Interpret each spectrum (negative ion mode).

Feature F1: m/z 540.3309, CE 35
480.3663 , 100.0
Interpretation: Tentative composition C25H51NO9P-. This scan alone may not settle the call. Some main peaks are unassigned, so the spectrum may be mixed. Retention time: 86.9 min.

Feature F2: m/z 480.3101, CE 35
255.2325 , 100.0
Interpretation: Tentative composition C23H47NO7P-. This scan alone may not settle the call. Confidence 0.71. Retention time: 86.9 min.
Structure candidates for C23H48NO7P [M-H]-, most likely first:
CCCCCCCCCCCCCCCC(=O)OCC(O)COP(=O)(O)OCCN(C)C: 0.07
CCCCCCCCCCCCCCCC(=O)OC(COCC)COP(=O)(O)OCCN: 0.04
something else: 0.89
Fragment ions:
255.2325 C16H31O2-

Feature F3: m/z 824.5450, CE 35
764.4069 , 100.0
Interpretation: Tentative composition C45H79NO10P-. Some main peaks are unassigned, so the spectrum may be mixed. Retention time: 87.0 min.

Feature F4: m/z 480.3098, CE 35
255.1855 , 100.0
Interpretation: Tentative composition C23H47NO7P-. Another ion of the same compound would help confirm this. Retention time: 87.0 min.

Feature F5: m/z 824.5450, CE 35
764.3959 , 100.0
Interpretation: Tentative composition C45H79NO10P-. This scan alone may not settle the call. Some main peaks are unassigned, so the spectrum may be mixed. Retention time: 87.1 min.

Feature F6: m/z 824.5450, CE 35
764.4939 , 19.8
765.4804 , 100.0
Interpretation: Tentative composition C45H79NO10P-. This scan alone may not settle the call. Some main peaks are unassigned, so the spectrum may be mixed. Retention time: 87.1 min.

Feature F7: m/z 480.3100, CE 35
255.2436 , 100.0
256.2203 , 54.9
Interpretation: Tentative composition C23H47NO7P-. Another ion of the same compound would help confirm this. Some main peaks are unassigned, so the spectrum may be mixed. Retention time: 87.2 min.

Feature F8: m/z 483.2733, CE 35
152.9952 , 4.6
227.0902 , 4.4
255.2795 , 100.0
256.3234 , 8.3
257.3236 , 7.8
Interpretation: Tentative composition C22H44O9P-. This scan alone may not settle the call. Some main peaks are unassigned, so the spectrum may be mixed. Retention time: 87.4 min.

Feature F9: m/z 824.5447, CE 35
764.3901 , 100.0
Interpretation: Tentative composition C45H79NO10P-. This scan alone may not settle the call. Some main peaks are unassigned, so the spectrum may be mixed. Retention time: 87.4 min.

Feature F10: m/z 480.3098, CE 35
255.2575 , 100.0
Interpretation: Tentative composition C23H47NO7P-. Confidence 0.64. Retention time: 87.4 min.

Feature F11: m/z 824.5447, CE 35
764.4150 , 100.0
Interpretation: Tentative composition C45H79NO10P-. This scan alone may not settle the call. Some main peaks are unassigned, so the spectrum may be mixed. Retention time: 87.5 min.

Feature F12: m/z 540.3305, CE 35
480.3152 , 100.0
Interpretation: Tentative composition C25H51NO9P-. This scan alone may not settle the call. Retention time: 87.5 min.

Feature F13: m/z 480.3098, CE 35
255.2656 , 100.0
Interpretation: Tentative composition C23H47NO7P-. This scan alone may not settle the call. Some main peaks are unassigned, so the spectrum may be mixed. Retention time: 87.5 min.

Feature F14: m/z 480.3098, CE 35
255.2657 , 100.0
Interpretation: Ion formula C23H47NO7P-; adduct and structure open. This scan alone may not settle the call. Some main peaks are unassigned, so the spectrum may be mixed. Retention time: 87.6 min.

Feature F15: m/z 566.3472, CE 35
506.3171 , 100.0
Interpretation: Tentative composition C27H53NO9P-. This scan alone may not settle the call. Some main peaks are unassigned, so the spectrum may be mixed. Retention time: 87.9 min.

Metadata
Listed for the study as a whole: Petroselinum crispum, blank sample
MS platform: LTQ-FT (Thermo Fisher Scientific)
This injection: organism: Petroselinum crispum; cultivar: Paramount; tissue: shoot
Project: LC-MS analysis of parsley
